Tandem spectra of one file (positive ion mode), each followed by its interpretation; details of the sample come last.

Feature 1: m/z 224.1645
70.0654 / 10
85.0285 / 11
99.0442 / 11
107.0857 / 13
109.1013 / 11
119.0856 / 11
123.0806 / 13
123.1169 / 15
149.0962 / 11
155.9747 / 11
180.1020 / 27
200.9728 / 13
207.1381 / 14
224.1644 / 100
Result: C13H22NO2+; most likely C13H21NO2 as [M+H]+. No structure assigned. Eluted at 2.6 min.
Annotated peaks: 224.1644: precursor; 207.1381: C13H19O2+; 180.1020: C10H14NO2+; 149.0962: C10H13O+; 123.1169: C9H15+; 123.0806: C8H11O+; 119.0856: C9H11+; 109.1013: C8H13+; 107.0857: C8H11+; 99.0442: C5H7O2+; 85.0285: C4H5O2+; 70.0654: C4H8N+

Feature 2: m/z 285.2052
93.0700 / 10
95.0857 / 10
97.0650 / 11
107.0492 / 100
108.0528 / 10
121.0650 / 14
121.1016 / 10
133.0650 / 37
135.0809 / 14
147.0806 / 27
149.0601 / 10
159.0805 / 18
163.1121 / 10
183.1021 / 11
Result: Tentative composition C16H29O4+. Eluted at 3.4 min.
Annotated peaks: 183.1021: C10H15O3+; 149.0601: C9H9O2+; 147.0806: C10H11O+; 135.0809: C9H11O+; 133.0650: C9H9O+; 121.1016: C9H13+; 121.0650: C8H9O+; 107.0492: C7H7O+; 97.0650: C6H9O+; 95.0857: C7H11+; 93.0700: C7H9+

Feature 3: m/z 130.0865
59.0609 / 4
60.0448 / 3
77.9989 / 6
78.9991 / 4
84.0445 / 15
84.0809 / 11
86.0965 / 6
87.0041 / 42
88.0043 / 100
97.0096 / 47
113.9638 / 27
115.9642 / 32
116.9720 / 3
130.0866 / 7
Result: Tentative composition C6H12NO2+. Much of the strong signal is not assigned to this ion. Eluted at 6.4 min.

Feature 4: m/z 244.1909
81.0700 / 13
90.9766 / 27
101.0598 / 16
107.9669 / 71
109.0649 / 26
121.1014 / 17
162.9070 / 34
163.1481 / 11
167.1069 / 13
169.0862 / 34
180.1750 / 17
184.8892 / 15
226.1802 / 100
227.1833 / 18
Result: C13H26NO3+; most likely C13H25NO3 as [M+H]+. No structure assigned. Class: Fatty Acyls. Eluted at 6.7 min.
Candidates for C13H25NO3 [M+H]+, with the chance of each: 13-amino-13-oxotridecanoic acid, NC(=O)CCCCCCCCCCCC(=O)O (in silico): 0.13; N-Undecanoylglycine, CCCCCCCCCCC(=O)NCC(=O)O: 0.05; none of these: 0.82
Annotated peaks: 226.1802: C13H24NO2+; 180.1750: C12H22N+; 167.1069: C10H15O2+; 163.1481: C12H19+; 121.1014: C9H13+; 109.0649: C7H9O+; 101.0598: C5H9O2+; 81.0700: C6H9+

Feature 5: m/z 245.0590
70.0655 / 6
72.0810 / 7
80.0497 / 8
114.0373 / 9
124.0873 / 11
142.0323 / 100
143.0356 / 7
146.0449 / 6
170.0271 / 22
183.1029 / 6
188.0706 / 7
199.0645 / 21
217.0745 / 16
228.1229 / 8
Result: C9H13N2O4S+; most likely C9H12N2O4S as [M+H]+. No structure assigned. Eluted at 1.0 min.
Annotated peaks: 170.0271: C7H8NO2S+; 146.0449: C5H8NO4+; 142.0323: C6H8NOS+; 114.0373: C5H8NS+; 80.0497: C5H6N+; 72.0810: C4H10N+; 70.0655: C4H8N+

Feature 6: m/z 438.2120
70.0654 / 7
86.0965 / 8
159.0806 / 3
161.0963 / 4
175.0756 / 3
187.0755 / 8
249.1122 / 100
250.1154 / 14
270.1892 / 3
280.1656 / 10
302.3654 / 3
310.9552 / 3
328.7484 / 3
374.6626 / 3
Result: [M+NH4]+ of C22H28O8, probably Lyoniresinol, COc1cc(C2c3c(cc(OC)c(O)c3OC)CC(CO)C2CO)cc(OC)c1O. Eluted at 2.9 min.
Candidates for C22H28O8 [M+NH4]+, with the chance of each: Lyoniresinol, COc1cc(C2c3c(cc(OC)c(O)c3OC)CC(CO)C2CO)cc(OC)c1O: 0.75; COc1cc(C2c3c(cc(OC)c(OC)c3O)CC(CO)C2CO)cc(OC)c1O: 0.05; none of these: 0.20
Annotated peaks: 249.1122: C14H17O4+; 187.0755: C12H11O2+

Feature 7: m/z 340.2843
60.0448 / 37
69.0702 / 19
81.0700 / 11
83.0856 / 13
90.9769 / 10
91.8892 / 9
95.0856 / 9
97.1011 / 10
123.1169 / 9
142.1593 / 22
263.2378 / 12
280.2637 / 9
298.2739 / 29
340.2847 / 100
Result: The ion is C20H38NO3+. This scan alone may not settle the call. Eluted at 6.2 min.
Annotated peaks: 340.2847: precursor; 298.2739: C18H36NO2+; 280.2637: C18H34NO+; 263.2378: C18H31O+; 142.1593: C9H20N+; 123.1169: C9H15+; 97.1011: C7H13+; 95.0856: C7H11+; 83.0856: C6H11+; 81.0700: C6H9+; 69.0702: C5H9+; 60.0448: C2H6NO+
